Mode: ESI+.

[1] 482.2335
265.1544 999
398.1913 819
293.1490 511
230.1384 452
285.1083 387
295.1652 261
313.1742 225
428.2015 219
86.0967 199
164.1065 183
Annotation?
Neutral losses: 3 H2O to 428.2015. By mass alone: 164.1065 C10H14NO+, 86.0967 C5H12N+. Commonly read as 86.0967 (leucine or isoleucine immonium), though other structures fit. No confident formula. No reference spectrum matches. It comes off at 5.4 min.

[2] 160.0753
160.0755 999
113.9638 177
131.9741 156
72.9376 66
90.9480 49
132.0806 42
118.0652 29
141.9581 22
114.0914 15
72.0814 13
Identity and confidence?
Ion formula probably C10H10NO+. This spectrum alone may not be enough to confirm it. It comes off at 5.4 min.

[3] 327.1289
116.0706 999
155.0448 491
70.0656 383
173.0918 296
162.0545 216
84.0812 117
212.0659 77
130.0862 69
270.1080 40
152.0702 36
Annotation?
Ion formula probably C13H19N4O6+. It comes off at 5.4 min.
Fragment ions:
- 270.1080: C11H16N3O5+ (C2H3NO lost)
- 212.0659: C8H10N3O4+ (C5H9NO2 lost)
- 173.0918: C7H13N2O3+ (C6H6N2O3 lost)
- 162.0545: C9H8NO2+ (C4H11N3O4 lost)
- 155.0448: C6H7N2O3+ (C7H12N2O3 lost)
- 130.0862: C6H12NO2+ (C7H7N3O4 lost)
- 116.0706: C5H10NO2+
- 84.0812: C5H10N+
- 70.0656: C4H8N+

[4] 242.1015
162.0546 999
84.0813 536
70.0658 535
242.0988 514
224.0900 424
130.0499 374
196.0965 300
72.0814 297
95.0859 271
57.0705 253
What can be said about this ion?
[M+H]+ of C11H15NO5; best candidate, uncertain: 2-[[(2E,4E)-hexa-2,4-dienoyl]amino]pentanedioic acid, CC=CC=CC(=O)NC(CCC(=O)O)C(=O)O. It comes off at 5.4 min.
Candidates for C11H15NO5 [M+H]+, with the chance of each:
- 2-[[(2E,4E)-hexa-2,4-dienoyl]amino]pentanedioic acid, CC=CC=CC(=O)NC(CCC(=O)O)C(=O)O: 0.68
- other: 0.32
Fragment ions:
- 196.0965: C10H14NO3+ (CH2O2 lost)
- 162.0546: C9H8NO2+ (C2H8O3 lost)
- 130.0499: C5H8NO3+ (C6H8O2 lost)
- 95.0859: C7H11+ (C4H5NO5 lost)
- 84.0813: C5H10N+ (C6H6O5 lost)
- 72.0814: C4H10N+ (C7H6O5 lost)
- 70.0658: C4H8N+ (C7H8O5 lost)
- 57.0705: C4H9+ (C7H7NO5 lost)

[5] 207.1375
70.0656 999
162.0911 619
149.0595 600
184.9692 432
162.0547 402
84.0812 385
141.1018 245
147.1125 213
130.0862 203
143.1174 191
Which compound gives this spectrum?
By mass alone: 141.1018 C7H13N2O+, 84.0812 C5H10N+. Commonly read as 84.0812 (lysine or pipecolate immonium), though other structures fit. No confident formula. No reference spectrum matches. It comes off at 5.4 min.

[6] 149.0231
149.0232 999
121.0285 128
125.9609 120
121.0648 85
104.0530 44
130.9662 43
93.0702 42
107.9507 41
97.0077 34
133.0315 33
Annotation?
The ion is C8H5O3+. May be an in-source fragment. It comes off at 5.4 min.

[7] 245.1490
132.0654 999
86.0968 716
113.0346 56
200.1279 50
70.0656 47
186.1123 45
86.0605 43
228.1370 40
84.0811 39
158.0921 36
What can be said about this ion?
Tentatively CC(C)CC(N)C(=O)N1CC(O)CC1C(=O)O or a related isomer (C11H20N2O4, [M+H]+). Likely class: Carboxylic acids and derivatives. It comes off at 5.4 min.
Candidates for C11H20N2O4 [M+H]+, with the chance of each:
- CC(C)CC(N)C(=O)N1CC(O)CC1C(=O)O: 0.68
- isoleucyl-hydroxyproline, CCC(C)C(N)C(=O)N1CC(O)CC1C(=O)O: 0.13
- other: 0.19
Fragment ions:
- 200.1279: C10H18NO3+ (CH3NO lost)
- 186.1123: C9H16NO3+ (C2H5NO lost)
- 132.0654: C5H10NO3+ (C6H11NO lost)
- 113.0346: C4H5N2O2+ (C7H16O2 lost)
- 86.0968: C5H12N+ (C6H9NO4 lost)
- 86.0605: C4H8NO+ (C7H13NO3 lost)
- 70.0656: C4H8N+ (C7H13NO4 lost)

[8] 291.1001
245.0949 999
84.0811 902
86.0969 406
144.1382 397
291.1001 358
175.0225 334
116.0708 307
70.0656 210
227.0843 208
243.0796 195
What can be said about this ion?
C11H19N2O5S+; most likely C11H18N2O5S as [M+H]+. No structure assigned. Likely class: Carboxylic acids and derivatives. It comes off at 5.4 min.
Fragment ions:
- 291.1001: C11H19N2O5S+ (precursor)
- 245.0949: C10H17N2O3S+ (CH2O2 lost)
- 243.0796: C10H15N2O3S+ (CH4O2 lost)
- 227.0843: C10H15N2O2S+ (CH2O2 + H2O lost)
- 144.1382: C8H18NO+ (C3HNO4S lost)
- 116.0708: C5H10NO2+ (C6H9NO3S lost)
- 86.0969: C5H12N+
- 84.0811: C5H10N+
- 70.0656: C4H8N+

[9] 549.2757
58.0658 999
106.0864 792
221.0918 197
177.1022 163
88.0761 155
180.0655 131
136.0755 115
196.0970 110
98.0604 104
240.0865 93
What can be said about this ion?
By mass alone: 136.0755 C8H10NO+, 106.0864 C4H12NO2+, 98.0604 C5H8NO+, 88.0761 C4H10NO+. No confident formula. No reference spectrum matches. It comes off at 5.4 min.

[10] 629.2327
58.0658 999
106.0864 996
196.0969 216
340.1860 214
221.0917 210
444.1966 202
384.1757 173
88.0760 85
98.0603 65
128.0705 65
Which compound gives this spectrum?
By mass alone: 128.0705 C6H10NO2+, 106.0864 C4H12NO2+, 98.0603 C5H8NO+, 88.0760 C4H10NO+. No confident formula. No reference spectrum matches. It comes off at 5.4 min.

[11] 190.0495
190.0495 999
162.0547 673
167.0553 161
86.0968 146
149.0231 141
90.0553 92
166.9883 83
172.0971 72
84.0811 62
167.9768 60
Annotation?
[M+H]+ of C10H7NO3; best candidate, uncertain: Kynurenic acid, O=C(O)c1cc(=O)c2ccccc2[nH]1. It comes off at 5.5 min.
Candidates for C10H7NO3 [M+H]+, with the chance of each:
- Kynurenic acid, O=C(O)c1cc(=O)c2ccccc2[nH]1: 0.56
- (8-hydroxyquinolin-2-yl) formate, O=COc1ccc2cccc(O)c2n1: 0.06
- 8-amino-4-hydroxynaphthalene-1,2-dione, Nc1cccc2c1C(=O)C(=O)C=C2O: 0.05
- other: 0.33
Fragment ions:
- 190.0495: C10H8NO3+ (precursor)
- 162.0547: C9H8NO2+ (CO lost)
- 149.0231: C8H5O3+ (C2H3N lost)

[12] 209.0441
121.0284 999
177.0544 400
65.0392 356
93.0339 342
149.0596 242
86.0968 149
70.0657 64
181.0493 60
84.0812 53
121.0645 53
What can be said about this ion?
By mass alone: 121.0645 C8H9O+, 93.0339 C6H5O+. No confident formula. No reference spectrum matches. It comes off at 5.5 min.

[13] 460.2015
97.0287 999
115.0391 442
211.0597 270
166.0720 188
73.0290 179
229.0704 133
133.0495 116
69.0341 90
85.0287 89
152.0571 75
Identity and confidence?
C17H34NO13+; most likely C17H30O13 as [M+NH4]+. No structure assigned. Likely class: Organooxygen compounds. It comes off at 5.5 min.
Candidates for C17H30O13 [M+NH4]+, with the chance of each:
- CC1OC(COC2OC(COC3OC(CO)C(O)C(O)C3O)C(O)C2O)C(O)C1O: 0.10
- COCC1OC(OCC2OC(O)C(O)C2OC2OC(COC)C(O)C2O)C(O)C1O: 0.07
- COC1C(CO)OC(OCC2OC(O)C(O)C2OC2OC(CO)C(OC)C2O)C1O: 0.06
- COC1COC(OC)C(OC2OC(CO)C(O)C2O)C1OC1OC(CO)C(O)C1O: 0.06
- COC1OCC(O)C(O)C1OC1OC(C)C(OC2OCC(O)C(O)C2O)C(O)C1O: 0.04
- other: 0.67
Fragment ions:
- 229.0704: C10H13O6+
- 211.0597: C10H11O5+
- 133.0495: C5H9O4+
- 115.0391: C5H7O3+
- 97.0287: C5H5O2+
- 85.0287: C4H5O2+
- 73.0290: C3H5O2+
- 69.0341: C4H5O+

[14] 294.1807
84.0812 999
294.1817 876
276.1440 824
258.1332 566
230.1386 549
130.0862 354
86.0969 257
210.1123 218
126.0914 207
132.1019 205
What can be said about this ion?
Tentatively Lysylphenylalanine, NCCCCC(N)C(=O)NC(Cc1ccccc1)C(=O)O or a related isomer (C15H23N3O3, [M+H]+). Likely class: Carboxylic acids and derivatives. It comes off at 5.5 min.
Candidates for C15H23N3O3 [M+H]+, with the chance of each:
- Lysylphenylalanine, NCCCCC(N)C(=O)NC(Cc1ccccc1)C(=O)O: 0.66
- phenylalanyllysine, NCCCCC(NC(=O)C(N)Cc1ccccc1)C(=O)O: 0.03
- other: 0.31
Fragment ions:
- 294.1817: C15H24N3O3+ (precursor)
- 210.1123: C11H16NO3+ (C4H8N2 lost)
- 132.1019: C6H14NO2+ (C9H10N2O lost)
- 130.0862: C6H12NO2+ (C9H12N2O lost)
- 126.0914: C7H12NO+ (C8H12N2O2 lost)
- 86.0969: C5H12N+
- 84.0812: C5H10N+

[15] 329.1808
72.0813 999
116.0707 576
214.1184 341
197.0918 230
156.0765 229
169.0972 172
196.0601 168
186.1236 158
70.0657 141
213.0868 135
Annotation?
Tentatively Val-Asn-Pro, CC(C)C(N)C(=O)NC(CC(N)=O)C(=O)N1CCCC1C(=O)O or a related isomer (C14H24N4O5, [M+H]+). It comes off at 5.5 min.
Candidates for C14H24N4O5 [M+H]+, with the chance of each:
- Val-Asn-Pro, CC(C)C(N)C(=O)NC(CC(N)=O)C(=O)N1CCCC1C(=O)O: 0.63
- other: 0.37
Fragment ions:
- 214.1184: C9H16N3O3+ (C5H9NO2 lost)
- 213.0868: C9H13N2O4+ (C5H12N2O lost)
- 197.0918: C9H13N2O3+ (C5H12N2O2 lost)
- 196.0601: C9H10NO4+ (C5H15N3O lost)
- 186.1236: C8H16N3O2+ (C6H9NO3 lost)
- 169.0972: C8H13N2O2+ (C6H12N2O3 lost)
- 156.0765: C6H10N3O2+ (C8H15NO3 lost)
- 116.0707: C5H10NO2+
- 72.0813: C4H10N+
- 70.0657: C4H8N+

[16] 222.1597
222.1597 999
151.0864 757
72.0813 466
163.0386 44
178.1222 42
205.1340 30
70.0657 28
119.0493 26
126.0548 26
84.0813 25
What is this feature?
C12H20N3O+; most likely C12H19N3O as [M+H]+. No structure assigned. It comes off at 5.5 min.
Fragment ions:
- 222.1597: C12H20N3O+ (precursor)
- 178.1222: C11H16NO+ (CH4N2 lost)
- 151.0864: C8H11N2O+ (C4H9N lost)
- 72.0813: C4H10N+ (C8H10N2O lost)

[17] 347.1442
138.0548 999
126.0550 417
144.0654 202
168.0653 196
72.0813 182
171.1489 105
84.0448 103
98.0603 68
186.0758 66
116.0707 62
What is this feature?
Likely (NAM)-A, CC(=O)NC1C(O)OC(CO)C(O)C1OC(C)C(=O)NC(C)C(=O)O or a close isomer (C14H24N2O9, [M+H-H2O]+). Likely class: Organooxygen compounds. It comes off at 5.5 min.
Candidates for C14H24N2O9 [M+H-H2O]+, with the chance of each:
- (NAM)-A, CC(=O)NC1C(O)OC(CO)C(O)C1OC(C)C(=O)NC(C)C(=O)O: 0.50
- other: 0.50
Fragment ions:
- 186.0758: C8H12NO4+ (C6H11NO4 lost)
- 171.1489: C9H19N2O+ (C5H4O7 lost)
- 168.0653: C8H10NO3+ (C6H13NO5 lost)
- 144.0654: C6H10NO3+
- 138.0548: C7H8NO2+
- 126.0550: C6H8NO2+
- 116.0707: C5H10NO2+
- 98.0603: C5H8NO+
- 84.0448: C4H6NO+
- 72.0813: C4H10N+

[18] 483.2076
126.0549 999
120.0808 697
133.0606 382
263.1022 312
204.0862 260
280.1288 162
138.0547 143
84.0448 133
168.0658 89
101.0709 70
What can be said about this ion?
Neutral losses: C8H13NO5 to 280.1288. By mass alone: 168.0658 C8H10NO3+, 138.0547 C7H8NO2+, 126.0549 C6H8NO2+, 120.0808 C8H10N+, 101.0709 C4H9N2O+, 84.0448 C4H6NO+. Commonly read as 120.0808 (phenylalanine immonium), though other structures fit. Formula candidates: C21H31N4O9+ (92% of fragment height). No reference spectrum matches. It comes off at 5.5 min.

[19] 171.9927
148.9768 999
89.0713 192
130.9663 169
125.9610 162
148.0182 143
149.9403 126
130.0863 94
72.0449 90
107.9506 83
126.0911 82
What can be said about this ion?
No confident formula. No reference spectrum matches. It comes off at 5.5 min.

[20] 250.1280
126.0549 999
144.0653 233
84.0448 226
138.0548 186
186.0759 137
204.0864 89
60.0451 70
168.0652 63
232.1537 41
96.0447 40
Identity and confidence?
[M+H]+ of C10H19NO6, probably CCOC1OC(CO)C(O)C(O)C1NC(C)=O. Likely class: Organooxygen compounds. It comes off at 5.6 min.
Candidates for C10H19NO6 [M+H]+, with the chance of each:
- CCOC1OC(CO)C(O)C(O)C1NC(C)=O: 0.71
- other: 0.29
Fragment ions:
- 204.0864: C8H14NO5+ HexNAc oxonium
- 186.0759: C8H12NO4+ (C2H8O2 lost)
- 168.0652: C8H10NO3+ (C2H10O3 lost)
- 144.0653: C6H10NO3+ (C4H10O3 lost)
- 138.0548: C7H8NO2+ (C3H12O4 lost)
- 126.0549: C6H8NO2+ (C4H12O4 lost)
- 84.0448: C4H6NO+ (C6H14O5 lost)
- 60.0451: C2H6NO+ (C8H14O5 lost)

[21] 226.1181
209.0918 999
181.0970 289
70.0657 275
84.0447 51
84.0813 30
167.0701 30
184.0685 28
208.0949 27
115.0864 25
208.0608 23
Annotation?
C10H16N3O3+; most likely C10H15N3O3 as [M+H]+. No structure assigned. Likely class: Carboxylic acids and derivatives. It comes off at 5.6 min.
Candidates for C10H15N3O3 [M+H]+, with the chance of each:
- NC(=O)CCC1NC(=O)C2CCCN2C1=O (in silico): 0.20
- NC(=O)C1CCC(=O)N2CCCC2C(=O)N1: 0.04
- NC(=O)C1CCCN1C(=O)C1CCC(=O)N1: 0.03
- other: 0.73
Fragment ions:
- 209.0918: C10H13N2O3+ (NH3 lost)
- 181.0970: C9H13N2O2+ (CH3NO lost)
- 84.0447: C4H6NO+ (C6H10N2O2 lost)
- 70.0657: C4H8N+ (C6H8N2O3 lost)

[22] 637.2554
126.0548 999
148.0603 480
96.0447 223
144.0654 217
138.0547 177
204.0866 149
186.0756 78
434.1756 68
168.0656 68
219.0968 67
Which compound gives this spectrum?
By mass alone: 168.0656 C8H10NO3+, 148.0603 C5H10NO4+, 144.0654 C6H10NO3+, 138.0547 C7H8NO2+, 126.0548 C6H8NO2+, 96.0447 C5H6NO+. No confident formula. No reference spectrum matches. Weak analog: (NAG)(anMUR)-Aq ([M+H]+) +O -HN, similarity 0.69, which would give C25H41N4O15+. It comes off at 5.6 min.

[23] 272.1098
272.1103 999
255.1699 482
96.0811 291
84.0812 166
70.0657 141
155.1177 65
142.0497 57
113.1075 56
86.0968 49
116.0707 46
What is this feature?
The ion is C10H19NNaO6+. Likely class: Organooxygen compounds. This ion alone may not settle the call. It comes off at 5.6 min.
Fragment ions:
- 272.1103: C10H19NNaO6+ (precursor)
- 142.0497: C6H8NO3+ (C4H11NaO3 lost)
- 116.0707: C5H10NO2+ (C5H9NaO4 lost)
- 96.0811: C6H10N+ (C4H9NaO6 lost)
- 86.0968: C5H12N+ (C5H7NaO6 lost)
- 84.0812: C5H10N+ (C5H9NaO6 lost)
- 70.0657: C4H8N+

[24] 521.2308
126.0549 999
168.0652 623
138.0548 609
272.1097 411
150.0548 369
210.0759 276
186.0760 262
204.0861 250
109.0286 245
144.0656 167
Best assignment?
[2M+Na]+ of C10H19NO6; best candidate, uncertain: CCOC1OC(CO)C(O)C(O)C1NC(C)=O. Likely class: Organooxygen compounds. This ion alone may not settle the call. It comes off at 5.6 min.
Fragment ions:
- 272.1097: C10H19NNaO6+
- 210.0759: C10H12NO4+
- 204.0861: C8H14NO5+
- 186.0760: C8H12NO4+
- 168.0652: C8H10NO3+
- 150.0548: C8H8NO2+
- 144.0656: C6H10NO3+
- 138.0548: C7H8NO2+
- 126.0549: C6H8NO2+
- 109.0286: C6H5O2+

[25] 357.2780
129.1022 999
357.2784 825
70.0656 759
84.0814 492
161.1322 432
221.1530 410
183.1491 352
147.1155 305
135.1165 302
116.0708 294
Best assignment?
By mass alone: 161.1322 C12H17+, 135.1165 C10H15+, 129.1022 C6H13N2O+, 116.0708 C5H10NO2+. No confident formula. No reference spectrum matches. It comes off at 5.6 min.

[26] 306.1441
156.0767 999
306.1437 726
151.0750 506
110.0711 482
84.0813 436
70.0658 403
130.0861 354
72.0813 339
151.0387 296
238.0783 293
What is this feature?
Ion formula probably C15H20N3O4+. It comes off at 5.6 min.
Fragment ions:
- 306.1437: C15H20N3O4+ (precursor)
- 156.0767: C6H10N3O2+ (C9H10O2 lost)
- 151.0750: C9H11O2+ (C6H9N3O2 lost)
- 151.0387: C8H7O3+ (C7H13N3O lost)
- 130.0861: C6H12NO2+ (C9H8N2O2 lost)
- 110.0711: C5H8N3+ (C10H12O4 lost)
- 84.0813: C5H10N+
- 72.0813: C4H10N+
- 70.0658: C4H8N+

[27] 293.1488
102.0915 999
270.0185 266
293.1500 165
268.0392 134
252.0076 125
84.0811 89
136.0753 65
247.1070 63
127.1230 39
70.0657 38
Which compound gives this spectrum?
Ion formula probably C15H21N2O4+. This spectrum alone may not be enough to confirm it. It comes off at 5.6 min.
Fragment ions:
- 293.1500: C15H21N2O4+ (precursor)
- 247.1070: C13H15N2O3+ (C2H6O lost)
- 136.0753: C8H10NO+ (C7H11NO3 lost)
- 102.0915: C5H12NO+ (C10H9NO3 lost)
- 84.0811: C5H10N+

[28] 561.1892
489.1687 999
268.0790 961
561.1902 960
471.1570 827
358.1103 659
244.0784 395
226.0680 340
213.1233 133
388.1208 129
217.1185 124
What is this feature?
Likely (NAG)(DAM)-None, CC(=O)NC1C(OC2C(COC(C)=O)OC(O)C(NC(C)=O)C2OC(C)C(=O)O)OC(CO)C(O)C1O or a close isomer (C21H34N2O14, [M+Na]+). Likely class: Organooxygen compounds. It comes off at 5.6 min.
Candidates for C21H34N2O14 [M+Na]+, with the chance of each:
- (NAG)(DAM)-None, CC(=O)NC1C(OC2C(COC(C)=O)OC(O)C(NC(C)=O)C2OC(C)C(=O)O)OC(CO)C(O)C1O: 0.47
- (DAG)(NAM)-None, CC(=O)NC1C(OC2C(CO)OC(O)C(NC(C)=O)C2OC(C)C(=O)O)OC(COC(C)=O)C(O)C1O: 0.07
- other: 0.46
Fragment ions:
- 561.1902: C21H34N2NaO14+ (precursor)
- 489.1687: C18H30N2NaO12+ (C3H4O2 lost)
- 471.1570: C18H28N2NaO11+ (C3H6O3 lost)
- 388.1208: C14H23NNaO10+ (C7H11NO4 lost)
- 358.1103: C13H21NNaO9+
- 268.0790: C10H15NNaO6+
- 244.0784: C8H15NNaO6+
- 226.0680: C8H13NNaO5+
- 217.1185: C9H17N2O4+
- 213.1233: C10H17N2O3+

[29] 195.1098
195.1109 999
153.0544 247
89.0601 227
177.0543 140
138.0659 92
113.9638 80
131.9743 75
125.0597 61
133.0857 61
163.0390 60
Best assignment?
The ion is C8H16N2NaO2+. This ion alone may not settle the call. It comes off at 5.7 min.

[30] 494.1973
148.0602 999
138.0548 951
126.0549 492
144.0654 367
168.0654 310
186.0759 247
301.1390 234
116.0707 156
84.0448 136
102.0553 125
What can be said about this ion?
Tentatively CC(=O)NC1C(O)OC(CO)C(O)C1OC(C)C(=O)NC(C)C(=O)NC(CCC(=O)O)C(=O)O or a related isomer (C19H31N3O12, [M+H]+). It comes off at 5.7 min.
Candidates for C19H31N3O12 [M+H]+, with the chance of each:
- CC(=O)NC1C(O)OC(CO)C(O)C1OC(C)C(=O)NC(C)C(=O)NC(CCC(=O)O)C(=O)O: 0.59
- other: 0.41
Fragment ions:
- 301.1390: C13H21N2O6+ (C6H11NO6 lost)
- 186.0759: C8H12NO4+
- 168.0654: C8H10NO3+
- 148.0602: C5H10NO4+
- 144.0654: C6H10NO3+
- 138.0548: C7H8NO2+
- 126.0549: C6H8NO2+
- 116.0707: C5H10NO2+
- 102.0553: C4H8NO2+
- 84.0448: C4H6NO+

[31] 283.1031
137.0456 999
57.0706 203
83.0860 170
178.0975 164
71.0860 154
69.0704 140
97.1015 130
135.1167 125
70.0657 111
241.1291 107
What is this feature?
Neutral losses: C6H10O4 to 137.0456. Formula candidates: C11H15N4O5+ (63% of fragment height). Top candidate: [M+H]+ of C11H14N4O5. Assuming C11H15N4O5+: fragments: 178.0975 C9H12N3O+, 137.0456 C5H5N4O+, 97.1015 C7H13+, 83.0860 C6H11+, 71.0860 C5H11+, 70.0657 C4H8N+, 69.0704 C5H9+, 57.0706 C4H9+. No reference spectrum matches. It comes off at 5.7 min.

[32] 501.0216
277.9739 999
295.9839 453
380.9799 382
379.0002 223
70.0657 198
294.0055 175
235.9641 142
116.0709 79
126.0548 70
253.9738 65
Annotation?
By mass alone: 126.0548 C6H8NO2+, 116.0709 C5H10NO2+. No confident formula. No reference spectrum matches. It comes off at 5.7 min.

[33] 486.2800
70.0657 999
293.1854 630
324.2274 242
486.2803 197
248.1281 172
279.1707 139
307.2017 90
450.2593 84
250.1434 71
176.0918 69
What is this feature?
Neutral losses: C6H10O5 to 324.2274. No confident formula. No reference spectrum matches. It comes off at 5.7 min.

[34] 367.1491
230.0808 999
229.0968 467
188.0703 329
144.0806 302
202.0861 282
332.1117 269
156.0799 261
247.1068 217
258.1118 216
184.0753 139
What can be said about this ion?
Likely 1-beta-D-Glucopyranosyl-L-tryptophan, NC(Cc1cn(C2OC(CO)C(O)C(O)C2O)c2ccccc12)C(=O)O or a close isomer (C17H22N2O7, [M+H]+). It comes off at 5.7 min.
Candidates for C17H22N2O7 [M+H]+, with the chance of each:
- Tryptophan 2-C-mannoside, NC(Cc1c(C2OC(CO)C(O)C(O)C2O)[nH]c2ccccc12)C(=O)O: 0.30
- O=C(O)C1Cc2c([nH]c3ccccc23)C(C(O)C(O)C(O)C(O)CO)N1: 0.12
- 1-beta-D-Glucopyranosyl-L-tryptophan, NC(Cc1cn(C2OC(CO)C(O)C(O)C2O)c2ccccc12)C(=O)O: 0.10
- other: 0.48
Fragment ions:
- 332.1117: C17H18NO6+ (H2O + NH3 lost)
- 258.1118: C15H16NO3+ (C2H7NO4 lost)
- 247.1068: C13H15N2O3+ (C4H8O4 lost)
- 230.0808: C13H12NO3+ (C4H11NO4 lost)
- 229.0968: C13H13N2O2+ (C4H10O5 lost)
- 202.0861: C12H12NO2+ (C5H11NO5 lost)
- 188.0703: C11H10NO2+ (C6H13NO5 lost)
- 184.0753: C12H10NO+ (C5H13NO6 lost)
- 156.0799: C11H10N+
- 144.0806: C10H10N+

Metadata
Organism or sample type: Mus musculus
Treatment: high-fat diet
Title: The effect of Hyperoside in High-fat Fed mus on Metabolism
Tags: hyperin, intestinal flora, transcriptomics, metabolomics
